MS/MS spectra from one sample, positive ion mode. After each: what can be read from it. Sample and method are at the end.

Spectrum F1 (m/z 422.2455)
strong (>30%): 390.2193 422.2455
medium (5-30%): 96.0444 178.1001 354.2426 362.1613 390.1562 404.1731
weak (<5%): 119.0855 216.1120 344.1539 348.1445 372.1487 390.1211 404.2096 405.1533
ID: Losses from the precursor: CH4O to 390.2193. Low-mass fragments fit 96.0444 C5H6NO+. Candidate ion formulas, none certain: C23H37NO4P+, score 0.10. Retention time: 14.8 min.

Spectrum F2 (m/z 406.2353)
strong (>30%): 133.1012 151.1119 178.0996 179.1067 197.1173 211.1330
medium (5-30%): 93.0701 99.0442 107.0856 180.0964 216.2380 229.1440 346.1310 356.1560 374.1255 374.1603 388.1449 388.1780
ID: Low-mass fragments fit 151.1119 C10H15O+, 133.1012 C10H13+, 107.0856 C8H11+, 99.0442 C5H7O2+, 93.0701 C7H9+. Candidate ion formulas, none certain: C19H37NO6P+, score 0.16. Retention time: 14.8 min.

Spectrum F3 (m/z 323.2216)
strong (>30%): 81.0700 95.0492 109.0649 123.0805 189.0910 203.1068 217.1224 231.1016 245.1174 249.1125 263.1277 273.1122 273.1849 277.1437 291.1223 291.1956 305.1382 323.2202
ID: Ion formula probably C19H31O4+. Retention time: 15.0 min.
Peak formulas, by exact mass: 323.2202: precursor; 291.1956: C18H27O3+; 273.1849: C18H25O2+; 123.0805: C8H11O+; 109.0649: C7H9O+; 95.0492: C6H7O+; 81.0700: C6H9+

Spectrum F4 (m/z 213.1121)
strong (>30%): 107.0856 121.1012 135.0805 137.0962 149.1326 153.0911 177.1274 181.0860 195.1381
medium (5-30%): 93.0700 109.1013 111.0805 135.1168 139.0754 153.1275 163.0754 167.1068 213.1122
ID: The ion is C11H17O4+. Retention time: 15.0 min.
Peak formulas, by exact mass: 213.1122: precursor; 181.0860: C10H13O3+; 167.1068: C10H15O2+; 163.0754: C10H11O2+; 153.0911: C9H13O2+; 139.0754: C8H11O2+; 137.0962: C9H13O+; 135.1168: C10H15+; 135.0805: C9H11O+; 121.1012: C9H13+; 111.0805: C7H11O+; 109.1013: C8H13+; 107.0856: C8H11+; 93.0700: C7H9+

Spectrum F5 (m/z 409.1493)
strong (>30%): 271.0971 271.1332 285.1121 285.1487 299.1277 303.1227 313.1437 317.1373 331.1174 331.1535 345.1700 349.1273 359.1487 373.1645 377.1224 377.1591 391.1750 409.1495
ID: Likely formula C20H24O9 ([M+H]+, ion C20H25O9+). Retention time: 15.1 min.
Peak formulas, by exact mass: 409.1495: precursor; 377.1224: C19H21O8+; 331.1535: C19H23O5+; 331.1174: C18H19O6+; 313.1437: C19H21O4+; 303.1227: C17H19O5+; 299.1277: C18H19O4+; 285.1487: C18H21O3+; 285.1121: C17H17O4+; 271.1332: C17H19O3+; 271.0971: C16H15O4+

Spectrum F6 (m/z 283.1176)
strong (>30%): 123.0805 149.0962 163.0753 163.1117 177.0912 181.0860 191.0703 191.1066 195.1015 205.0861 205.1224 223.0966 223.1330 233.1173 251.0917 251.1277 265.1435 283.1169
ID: The ion is C14H19O6+. Retention time: 15.1 min.
Peak formulas, by exact mass: 283.1169: precursor; 251.0917: C13H15O5+; 223.0966: C12H15O4+; 205.1224: C13H17O2+; 205.0861: C12H13O3+; 195.1015: C11H15O3+; 191.1066: C12H15O2+; 191.0703: C11H11O3+; 181.0860: C10H13O3+; 177.0912: C11H13O2+; 163.1117: C11H15O+; 163.0753: C10H11O2+; 149.0962: C10H13O+; 123.0805: C8H11O+

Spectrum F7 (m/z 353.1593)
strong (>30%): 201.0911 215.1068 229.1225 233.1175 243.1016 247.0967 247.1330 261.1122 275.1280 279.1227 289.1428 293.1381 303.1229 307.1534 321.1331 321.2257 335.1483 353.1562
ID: Losses from the precursor: H2O to 335.1483, CH4O to 321.1331, CH2O2 to 307.1534, C2H4O2 to 293.1381. Retention time: 15.2 min.

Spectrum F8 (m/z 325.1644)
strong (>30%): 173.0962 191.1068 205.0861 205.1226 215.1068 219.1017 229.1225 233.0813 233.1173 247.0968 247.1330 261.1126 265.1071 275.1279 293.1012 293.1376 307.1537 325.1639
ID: Likely formula C17H24O6 ([M+H]+, ion C17H25O6+). Retention time: 15.2 min.
Peak formulas, by exact mass: 325.1639: precursor; 307.1537: C17H23O5+; 293.1376: C16H21O5+; 275.1279: C16H19O4+; 265.1071: C14H17O5+; 261.1126: C15H17O4+; 247.1330: C15H19O3+; 247.0968: C14H15O4+; 233.1173: C14H17O3+; 229.1225: C15H17O2+; 219.1017: C13H15O3+; 215.1068: C14H15O2+; 205.1226: C13H17O2+; 205.0861: C12H13O3+; 191.1068: C12H15O2+; 173.0962: C12H13O+

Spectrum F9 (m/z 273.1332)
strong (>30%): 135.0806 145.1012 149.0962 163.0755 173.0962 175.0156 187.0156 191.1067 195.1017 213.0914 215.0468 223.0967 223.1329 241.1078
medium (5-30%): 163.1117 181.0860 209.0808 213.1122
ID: Likely formula C13H20O6 ([M+H]+, ion C13H21O6+). A better scan would help confirm this. Retention time: 15.2 min.
Peak formulas, by exact mass: 241.1078: C12H17O5+; 223.0967: C12H15O4+; 213.1122: C11H17O4+; 209.0808: C11H13O4+; 195.1017: C11H15O3+; 191.1067: C12H15O2+; 181.0860: C10H13O3+; 173.0962: C12H13O+; 163.1117: C11H15O+; 163.0755: C10H11O2+; 149.0962: C10H13O+; 145.1012: C11H13+; 135.0806: C9H11O+

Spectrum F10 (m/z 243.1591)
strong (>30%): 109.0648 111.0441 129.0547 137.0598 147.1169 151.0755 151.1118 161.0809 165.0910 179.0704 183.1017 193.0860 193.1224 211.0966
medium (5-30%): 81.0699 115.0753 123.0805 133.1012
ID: Likely formula C13H22O4 ([M+H]+, ion C13H23O4+). Retention time: 15.2 min.
Peak formulas, by exact mass: 193.1224: C12H17O2+; 183.1017: C10H15O3+; 165.0910: C10H13O2+; 161.0809: C7H13O4+; 151.1118: C10H15O+; 147.1169: C11H15+; 133.1012: C10H13+; 129.0547: C6H9O3+; 123.0805: C8H11O+; 115.0753: C6H11O2+; 111.0441: C6H7O2+; 109.0648: C7H9O+; 81.0699: C6H9+

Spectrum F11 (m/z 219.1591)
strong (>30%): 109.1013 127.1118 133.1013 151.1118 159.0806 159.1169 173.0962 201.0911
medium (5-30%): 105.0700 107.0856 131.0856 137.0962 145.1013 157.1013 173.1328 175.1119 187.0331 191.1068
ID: Likely formula C11H22O4 ([M+H]+, ion C11H23O4+). Retention time: 15.3 min.

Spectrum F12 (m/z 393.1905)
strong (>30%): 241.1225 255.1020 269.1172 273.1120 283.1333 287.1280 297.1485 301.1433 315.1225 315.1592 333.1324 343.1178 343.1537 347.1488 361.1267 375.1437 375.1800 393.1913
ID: Likely formula C21H28O7 ([M+H]+, ion C21H29O7+). Retention time: 15.3 min.
Peak formulas, by exact mass: 393.1913: precursor; 375.1800: C21H27O6+; 347.1488: C19H23O6+; 343.1537: C20H23O5+; 315.1592: C19H23O4+; 315.1225: C18H19O5+; 301.1433: C18H21O4+; 297.1485: C19H21O3+; 287.1280: C17H19O4+; 283.1333: C18H19O3+; 273.1120: C16H17O4+; 241.1225: C16H17O2+

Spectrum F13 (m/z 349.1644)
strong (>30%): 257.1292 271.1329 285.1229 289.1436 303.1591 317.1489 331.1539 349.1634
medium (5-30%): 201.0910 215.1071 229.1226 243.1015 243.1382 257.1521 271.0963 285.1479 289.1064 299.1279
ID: Ion formula probably C19H25O6+. Retention time: 15.3 min.
Peak formulas, by exact mass: 349.1634: precursor; 331.1539: C19H23O5+; 303.1591: C18H23O4+; 299.1279: C18H19O4+; 289.1436: C17H21O4+; 289.1064: C16H17O5+; 285.1479: C18H21O3+; 271.1329: C17H19O3+; 271.0963: C16H15O4+; 243.1382: C16H19O2+; 243.1015: C15H15O3+; 229.1226: C15H17O2+; 215.1071: C14H15O2+; 201.0910: C13H13O2+

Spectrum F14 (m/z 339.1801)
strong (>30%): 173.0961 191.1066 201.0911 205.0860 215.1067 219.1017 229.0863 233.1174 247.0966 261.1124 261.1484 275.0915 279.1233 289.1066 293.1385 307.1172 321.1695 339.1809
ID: Likely formula C18H26O6 ([M+H]+, ion C18H27O6+). Retention time: 15.4 min.
Peak formulas, by exact mass: 339.1809: precursor; 321.1695: C18H25O5+; 293.1385: C16H21O5+; 279.1233: C15H19O5+; 261.1484: C16H21O3+; 261.1124: C15H17O4+; 233.1174: C14H17O3+; 219.1017: C13H15O3+; 205.0860: C12H13O3+; 191.1066: C12H15O2+; 173.0961: C12H13O+

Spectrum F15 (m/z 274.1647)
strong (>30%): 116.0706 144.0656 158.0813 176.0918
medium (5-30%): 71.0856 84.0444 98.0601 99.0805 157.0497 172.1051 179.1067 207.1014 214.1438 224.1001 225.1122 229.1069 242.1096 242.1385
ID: Likely Glu-C8:0, CCCCCCCC(=O)NC(CCC(=O)O)C(=O)O or a close isomer (C13H23NO5, [M+H]+). Likely class: Carboxylic acids and derivatives. Retention time: 15.4 min.
Peak formulas, by exact mass: 242.1385: C12H20NO4+; 229.1069: C11H17O5+; 225.1122: C12H17O4+; 214.1438: C11H20NO3+; 207.1014: C12H15O3+; 179.1067: C11H15O2+; 176.0918: C7H14NO4+; 158.0813: C7H12NO3+; 157.0497: C7H9O4+; 144.0656: C6H10NO3+; 116.0706: C5H10NO2+; 99.0805: C6H11O+; 98.0601: C5H8NO+; 84.0444: C4H6NO+; 71.0856: C5H11+

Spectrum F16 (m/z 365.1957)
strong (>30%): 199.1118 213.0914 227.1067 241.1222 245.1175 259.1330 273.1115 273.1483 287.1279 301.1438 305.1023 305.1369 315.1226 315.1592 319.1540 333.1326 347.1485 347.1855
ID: Likely formula C20H28O6 ([M+H]+, ion C20H29O6+). Retention time: 15.4 min.
Peak formulas, by exact mass: 347.1855: C20H27O5+; 319.1540: C18H23O5+; 315.1592: C19H23O4+; 301.1438: C18H21O4+; 287.1279: C17H19O4+; 273.1483: C17H21O3+; 259.1330: C16H19O3+; 245.1175: C15H17O3+; 199.1118: C14H15O+

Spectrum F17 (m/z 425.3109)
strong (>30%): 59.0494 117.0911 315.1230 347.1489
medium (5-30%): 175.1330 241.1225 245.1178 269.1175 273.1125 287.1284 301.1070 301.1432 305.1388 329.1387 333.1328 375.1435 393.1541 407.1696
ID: [M+H]+ of C21H44O8; best candidate, uncertain: PPG (7), CC(O)COC(C)COC(C)COC(C)COC(C)COC(C)COC(C)CO. Much of the strong signal is not assigned to this ion. Retention time: 15.5 min.

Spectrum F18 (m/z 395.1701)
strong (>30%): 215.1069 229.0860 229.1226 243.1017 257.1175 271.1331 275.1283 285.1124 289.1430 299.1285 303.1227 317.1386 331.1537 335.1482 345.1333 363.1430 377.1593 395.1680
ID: Losses from the precursor: H2O to 377.1593, CH4O to 363.1430, C2H4O2 to 335.1482, C6H12O6 to 215.1069. Retention time: 15.6 min.

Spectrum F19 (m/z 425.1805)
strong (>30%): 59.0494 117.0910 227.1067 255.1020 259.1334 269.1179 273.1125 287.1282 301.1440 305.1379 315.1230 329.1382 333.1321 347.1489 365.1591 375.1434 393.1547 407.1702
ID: Likely formula C21H28O9 ([M+H]+, ion C21H29O9+). Retention time: 15.6 min.
Peak formulas, by exact mass: 407.1702: C21H27O8+; 393.1547: C20H25O8+; 375.1434: C20H23O7+; 365.1591: C19H25O7+; 347.1489: C19H23O6+; 329.1382: C19H21O5+; 315.1230: C18H19O5+; 305.1379: C17H21O5+; 301.1440: C18H21O4+; 287.1282: C17H19O4+; 273.1125: C16H17O4+; 259.1334: C16H19O3+; 227.1067: C15H15O2+; 117.0910: C6H13O2+; 59.0494: C3H7O+

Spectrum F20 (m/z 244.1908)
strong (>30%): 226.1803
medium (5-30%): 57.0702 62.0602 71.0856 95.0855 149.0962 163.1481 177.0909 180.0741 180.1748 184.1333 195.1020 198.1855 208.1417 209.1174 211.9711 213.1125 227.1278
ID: Tentatively N-Undecanoylglycine, CCCCCCCCCCC(=O)NCC(=O)O or a related isomer (C13H25NO3, [M+H]+). Retention time: 15.6 min.
Candidates for C13H25NO3 [M+H]+, with the chance of each: N-Undecanoylglycine, CCCCCCCCCCC(=O)NCC(=O)O (0.43); other (0.57)
Peak formulas, by exact mass: 226.1803: C13H24NO2+; 198.1855: C12H24NO+; 184.1333: C10H18NO2+; 180.1748: C12H22N+; 163.1481: C12H19+; 149.0962: C10H13O+; 95.0855: C7H11+; 71.0856: C5H11+; 62.0602: C2H8NO+; 57.0702: C4H9+

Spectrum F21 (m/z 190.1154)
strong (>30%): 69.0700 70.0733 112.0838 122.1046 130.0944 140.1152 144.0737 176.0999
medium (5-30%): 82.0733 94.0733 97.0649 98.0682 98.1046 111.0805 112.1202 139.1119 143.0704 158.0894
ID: The ion is C9H17O4+. What was isolated is the M+1 isotope of that ion. Retention time: 15.7 min.

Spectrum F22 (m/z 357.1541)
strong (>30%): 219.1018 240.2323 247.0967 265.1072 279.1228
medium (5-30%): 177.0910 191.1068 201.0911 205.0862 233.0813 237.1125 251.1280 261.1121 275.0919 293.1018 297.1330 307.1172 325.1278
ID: Likely formula C17H24O8 ([M+H]+, ion C17H25O8+). Retention time: 15.7 min.
Peak formulas, by exact mass: 325.1278: C16H21O7+; 307.1172: C16H19O6+; 297.1330: C15H21O6+; 293.1018: C15H17O6+; 279.1228: C15H19O5+; 275.0919: C15H15O5+; 265.1072: C14H17O5+; 261.1121: C15H17O4+; 251.1280: C14H19O4+; 247.0967: C14H15O4+; 237.1125: C13H17O4+; 219.1018: C13H15O3+; 205.0862: C12H13O3+; 191.1068: C12H15O2+; 177.0910: C11H13O2+

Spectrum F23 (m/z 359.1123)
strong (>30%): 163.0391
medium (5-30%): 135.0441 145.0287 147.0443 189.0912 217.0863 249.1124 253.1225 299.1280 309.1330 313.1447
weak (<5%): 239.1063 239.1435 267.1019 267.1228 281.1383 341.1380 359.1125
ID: Ion formula probably C19H19O7+. Retention time: 15.8 min.
Peak formulas, by exact mass: 359.1125: precursor; 267.1019: C17H15O3+; 253.1225: C17H17O2+; 239.1063: C16H15O2+; 217.0863: C13H13O3+; 189.0912: C12H13O2+; 163.0391: C9H7O3+; 147.0443: C9H7O2+; 145.0287: C9H5O2+; 135.0441: C8H7O2+

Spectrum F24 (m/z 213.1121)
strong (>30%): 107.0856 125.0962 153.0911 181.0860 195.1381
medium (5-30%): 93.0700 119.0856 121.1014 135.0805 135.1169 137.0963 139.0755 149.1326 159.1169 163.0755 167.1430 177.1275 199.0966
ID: Likely formula C11H16O4 ([M+H]+, ion C11H17O4+). Retention time: 15.8 min.
Peak formulas, by exact mass: 199.0966: C10H15O4+; 181.0860: C10H13O3+; 163.0755: C10H11O2+; 153.0911: C9H13O2+; 139.0755: C8H11O2+; 137.0963: C9H13O+; 135.1169: C10H15+; 135.0805: C9H11O+; 125.0962: C8H13O+; 121.1014: C9H13+; 119.0856: C9H11+; 107.0856: C8H11+; 93.0700: C7H9+

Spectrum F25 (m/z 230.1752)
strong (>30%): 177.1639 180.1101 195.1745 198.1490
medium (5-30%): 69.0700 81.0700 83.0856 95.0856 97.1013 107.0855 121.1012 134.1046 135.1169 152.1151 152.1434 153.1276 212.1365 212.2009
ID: The ion is C12H24NO3+. Much of the strong signal is not assigned to this ion. Retention time: 15.8 min.

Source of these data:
Source given for the study: environmental samples
Sample metadata: extract: PPL solid-phase extraction; method: laboratory 24; material: algae extract 45% in marine DOM
Data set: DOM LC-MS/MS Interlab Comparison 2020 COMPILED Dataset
